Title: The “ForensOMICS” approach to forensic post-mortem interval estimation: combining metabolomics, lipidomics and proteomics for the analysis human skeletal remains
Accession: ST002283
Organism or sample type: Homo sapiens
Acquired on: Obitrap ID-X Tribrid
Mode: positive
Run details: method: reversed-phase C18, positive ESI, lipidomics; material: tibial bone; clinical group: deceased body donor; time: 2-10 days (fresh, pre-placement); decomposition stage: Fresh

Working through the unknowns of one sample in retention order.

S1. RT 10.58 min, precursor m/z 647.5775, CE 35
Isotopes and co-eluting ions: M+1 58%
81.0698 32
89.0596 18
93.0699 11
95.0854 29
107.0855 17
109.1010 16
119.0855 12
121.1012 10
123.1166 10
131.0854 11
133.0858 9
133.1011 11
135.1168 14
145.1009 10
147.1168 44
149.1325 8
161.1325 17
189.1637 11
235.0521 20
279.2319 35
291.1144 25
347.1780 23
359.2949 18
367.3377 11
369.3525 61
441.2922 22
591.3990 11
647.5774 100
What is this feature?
Tentatively the lipid CE 18:3 (C45H74O2, [M+H]+). Confidence 0.55.

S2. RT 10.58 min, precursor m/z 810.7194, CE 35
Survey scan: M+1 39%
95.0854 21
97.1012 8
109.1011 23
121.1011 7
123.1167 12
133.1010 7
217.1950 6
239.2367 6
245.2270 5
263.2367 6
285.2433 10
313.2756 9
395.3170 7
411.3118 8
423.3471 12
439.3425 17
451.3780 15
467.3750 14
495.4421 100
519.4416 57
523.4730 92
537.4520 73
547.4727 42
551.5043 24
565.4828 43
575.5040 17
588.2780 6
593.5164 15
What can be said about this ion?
Tentative composition C49H96NO7+.

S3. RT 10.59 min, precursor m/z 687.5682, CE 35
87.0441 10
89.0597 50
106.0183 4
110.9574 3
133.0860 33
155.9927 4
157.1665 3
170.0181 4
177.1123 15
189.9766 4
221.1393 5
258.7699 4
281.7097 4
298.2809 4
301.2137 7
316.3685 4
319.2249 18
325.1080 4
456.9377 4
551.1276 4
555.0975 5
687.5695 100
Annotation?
Tentative composition C45H76NaO3+. This scan alone may not settle the call. Confidence 0.72. The spectrum may be mixed.

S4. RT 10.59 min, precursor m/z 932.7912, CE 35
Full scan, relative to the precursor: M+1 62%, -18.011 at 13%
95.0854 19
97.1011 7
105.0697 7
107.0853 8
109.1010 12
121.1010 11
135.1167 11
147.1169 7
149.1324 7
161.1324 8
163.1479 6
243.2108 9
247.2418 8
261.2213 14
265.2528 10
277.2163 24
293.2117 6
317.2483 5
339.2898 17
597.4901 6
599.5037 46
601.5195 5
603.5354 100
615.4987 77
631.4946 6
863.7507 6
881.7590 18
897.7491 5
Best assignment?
Likely formula C57H102O8 ([M+NH4]+, ion C57H106NO8+). Likely class: Glycerolipids. Confidence 0.96.

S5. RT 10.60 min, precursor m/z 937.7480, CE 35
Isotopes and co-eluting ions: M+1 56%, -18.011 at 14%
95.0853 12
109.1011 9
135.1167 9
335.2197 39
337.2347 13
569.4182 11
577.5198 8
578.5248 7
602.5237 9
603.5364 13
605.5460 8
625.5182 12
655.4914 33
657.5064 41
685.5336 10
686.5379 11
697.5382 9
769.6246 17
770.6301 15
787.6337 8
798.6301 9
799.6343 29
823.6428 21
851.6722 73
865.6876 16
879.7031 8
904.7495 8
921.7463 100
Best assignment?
Composition C57H102NaO8+; not identified further. Likely class: Glycerolipids. Another ion of the same compound would help confirm this. Confidence 0.92.

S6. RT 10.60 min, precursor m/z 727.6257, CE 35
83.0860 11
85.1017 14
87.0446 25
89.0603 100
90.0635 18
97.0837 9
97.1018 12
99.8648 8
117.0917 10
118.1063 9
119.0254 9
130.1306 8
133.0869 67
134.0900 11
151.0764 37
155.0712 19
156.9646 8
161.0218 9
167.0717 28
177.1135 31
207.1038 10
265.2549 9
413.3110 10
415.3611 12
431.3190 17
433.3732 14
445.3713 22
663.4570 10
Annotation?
Low-mass fragments fit 89.0603 C4H9O2+, 87.0446 C4H7O2+, 85.1017 C6H13+.

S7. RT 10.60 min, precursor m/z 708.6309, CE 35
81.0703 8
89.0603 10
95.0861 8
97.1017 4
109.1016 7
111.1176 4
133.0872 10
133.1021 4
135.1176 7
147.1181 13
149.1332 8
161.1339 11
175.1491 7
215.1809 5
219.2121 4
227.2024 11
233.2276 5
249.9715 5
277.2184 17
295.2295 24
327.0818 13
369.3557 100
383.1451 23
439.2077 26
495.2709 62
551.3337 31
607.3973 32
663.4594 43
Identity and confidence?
Tentative composition C47H82NO3+. Much of the strong signal is not assigned to this ion.

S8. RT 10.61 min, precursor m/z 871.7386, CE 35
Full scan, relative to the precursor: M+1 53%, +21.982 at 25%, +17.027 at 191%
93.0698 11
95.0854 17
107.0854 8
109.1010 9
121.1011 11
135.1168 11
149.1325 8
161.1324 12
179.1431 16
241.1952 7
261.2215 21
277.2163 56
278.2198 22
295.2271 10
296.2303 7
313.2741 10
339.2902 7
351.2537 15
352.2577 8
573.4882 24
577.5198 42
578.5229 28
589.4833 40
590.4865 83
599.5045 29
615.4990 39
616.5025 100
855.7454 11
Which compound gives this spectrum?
Tentative composition C55H99O7+. Likely class: Glycerolipids. Confidence 0.89.

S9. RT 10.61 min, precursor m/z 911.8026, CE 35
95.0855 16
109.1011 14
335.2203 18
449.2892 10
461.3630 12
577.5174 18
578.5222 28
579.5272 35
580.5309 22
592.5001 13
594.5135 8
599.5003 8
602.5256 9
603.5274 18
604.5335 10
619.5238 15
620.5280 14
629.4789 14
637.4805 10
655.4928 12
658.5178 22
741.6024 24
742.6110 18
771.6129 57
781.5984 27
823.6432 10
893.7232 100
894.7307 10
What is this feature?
Low-mass fragments fit 109.1011 C8H13+, 95.0855 C7H11+. The spectrum may be mixed.

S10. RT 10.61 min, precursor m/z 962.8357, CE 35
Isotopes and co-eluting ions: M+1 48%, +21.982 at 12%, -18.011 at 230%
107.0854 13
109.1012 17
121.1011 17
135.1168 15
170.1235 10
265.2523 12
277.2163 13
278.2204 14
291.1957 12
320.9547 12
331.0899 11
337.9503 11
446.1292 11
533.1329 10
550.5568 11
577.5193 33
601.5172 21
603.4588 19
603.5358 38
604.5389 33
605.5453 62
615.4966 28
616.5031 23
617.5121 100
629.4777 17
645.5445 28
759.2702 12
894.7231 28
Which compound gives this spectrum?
Tentative composition C59H112NO8+.

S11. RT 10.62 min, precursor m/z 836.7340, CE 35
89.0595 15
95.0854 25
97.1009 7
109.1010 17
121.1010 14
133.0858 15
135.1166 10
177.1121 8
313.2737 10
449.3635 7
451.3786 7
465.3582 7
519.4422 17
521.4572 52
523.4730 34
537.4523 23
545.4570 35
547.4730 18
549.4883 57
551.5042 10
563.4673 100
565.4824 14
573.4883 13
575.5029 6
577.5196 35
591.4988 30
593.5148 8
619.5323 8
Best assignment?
Tentative composition C51H98NO7+. The spectrum may be mixed.

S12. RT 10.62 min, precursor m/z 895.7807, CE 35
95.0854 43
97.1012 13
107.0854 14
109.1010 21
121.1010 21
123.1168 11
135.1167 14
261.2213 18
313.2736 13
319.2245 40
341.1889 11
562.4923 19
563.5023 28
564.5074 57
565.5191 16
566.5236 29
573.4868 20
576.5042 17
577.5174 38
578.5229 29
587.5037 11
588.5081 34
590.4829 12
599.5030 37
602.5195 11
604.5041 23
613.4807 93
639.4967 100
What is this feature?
Low-mass fragments fit 109.1010 C8H13+, 107.0854 C8H11+, 95.0854 C7H11+. The spectrum may be mixed.

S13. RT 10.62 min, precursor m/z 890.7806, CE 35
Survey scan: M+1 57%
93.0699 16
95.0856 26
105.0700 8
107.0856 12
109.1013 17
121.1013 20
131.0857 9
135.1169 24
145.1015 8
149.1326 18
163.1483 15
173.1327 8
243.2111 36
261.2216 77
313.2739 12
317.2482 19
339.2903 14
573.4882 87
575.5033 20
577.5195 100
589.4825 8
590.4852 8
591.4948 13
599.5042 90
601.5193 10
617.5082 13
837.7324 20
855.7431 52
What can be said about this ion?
Likely formula C55H100O7 ([M+NH4]+, ion C55H104NO7+). Likely class: Glycerolipids. Confidence 0.96.

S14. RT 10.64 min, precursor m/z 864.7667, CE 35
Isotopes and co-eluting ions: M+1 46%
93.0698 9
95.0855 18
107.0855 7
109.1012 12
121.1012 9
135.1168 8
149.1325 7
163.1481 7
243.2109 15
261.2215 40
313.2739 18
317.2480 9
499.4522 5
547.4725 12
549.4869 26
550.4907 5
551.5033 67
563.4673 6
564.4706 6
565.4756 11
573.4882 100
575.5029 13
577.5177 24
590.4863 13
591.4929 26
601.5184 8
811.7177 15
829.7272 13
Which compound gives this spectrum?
Composition C53H102NO7+; not identified further. Confidence 0.94.

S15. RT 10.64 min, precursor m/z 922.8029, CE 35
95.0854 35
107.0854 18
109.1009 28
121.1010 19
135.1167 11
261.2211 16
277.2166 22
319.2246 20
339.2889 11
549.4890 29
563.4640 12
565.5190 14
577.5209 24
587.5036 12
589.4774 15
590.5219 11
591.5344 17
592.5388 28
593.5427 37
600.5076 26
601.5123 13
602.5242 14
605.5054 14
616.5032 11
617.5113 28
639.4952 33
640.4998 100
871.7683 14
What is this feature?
Tentative composition C56H106NO8+. The selected precursor is its M+2 isotope peak. The spectrum may be mixed.

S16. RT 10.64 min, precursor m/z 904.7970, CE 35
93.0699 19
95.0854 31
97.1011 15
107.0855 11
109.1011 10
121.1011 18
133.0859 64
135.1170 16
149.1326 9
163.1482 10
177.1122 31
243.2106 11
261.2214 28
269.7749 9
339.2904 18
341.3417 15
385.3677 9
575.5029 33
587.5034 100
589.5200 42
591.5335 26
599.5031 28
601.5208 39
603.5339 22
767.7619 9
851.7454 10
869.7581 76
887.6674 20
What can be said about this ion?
Tentative composition C56H106NO7+. The spectrum may be mixed.

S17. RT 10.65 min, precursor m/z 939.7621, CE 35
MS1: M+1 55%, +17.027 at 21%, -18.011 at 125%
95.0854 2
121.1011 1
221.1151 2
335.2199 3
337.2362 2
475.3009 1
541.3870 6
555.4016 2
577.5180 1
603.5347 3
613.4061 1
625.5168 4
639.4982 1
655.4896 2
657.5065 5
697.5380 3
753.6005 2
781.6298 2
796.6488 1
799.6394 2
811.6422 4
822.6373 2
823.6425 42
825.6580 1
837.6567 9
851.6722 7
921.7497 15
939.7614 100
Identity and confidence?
Likely formula C57H104O8 ([M+Na]+, ion C57H104NaO8+). Confidence 0.76.

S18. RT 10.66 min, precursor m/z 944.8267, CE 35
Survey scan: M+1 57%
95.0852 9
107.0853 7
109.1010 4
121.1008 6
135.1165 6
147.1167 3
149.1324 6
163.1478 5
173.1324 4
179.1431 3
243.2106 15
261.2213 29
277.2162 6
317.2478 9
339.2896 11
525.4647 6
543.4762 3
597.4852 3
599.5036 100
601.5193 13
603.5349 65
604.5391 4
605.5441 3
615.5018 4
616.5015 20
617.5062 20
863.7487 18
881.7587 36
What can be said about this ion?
Likely formula C59H106O7 ([M+NH4]+, ion C59H110NO7+). Confidence 0.91.

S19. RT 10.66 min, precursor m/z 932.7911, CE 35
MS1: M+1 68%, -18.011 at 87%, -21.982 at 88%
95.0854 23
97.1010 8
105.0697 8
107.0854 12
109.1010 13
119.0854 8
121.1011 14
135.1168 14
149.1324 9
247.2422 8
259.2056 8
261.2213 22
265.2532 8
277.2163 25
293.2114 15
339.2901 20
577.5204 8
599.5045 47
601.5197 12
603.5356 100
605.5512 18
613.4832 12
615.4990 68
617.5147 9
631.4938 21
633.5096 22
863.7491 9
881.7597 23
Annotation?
Likely formula C57H102O8 ([M+NH4]+, ion C57H106NO8+). Likely class: Glycerolipids. Confidence 0.95.
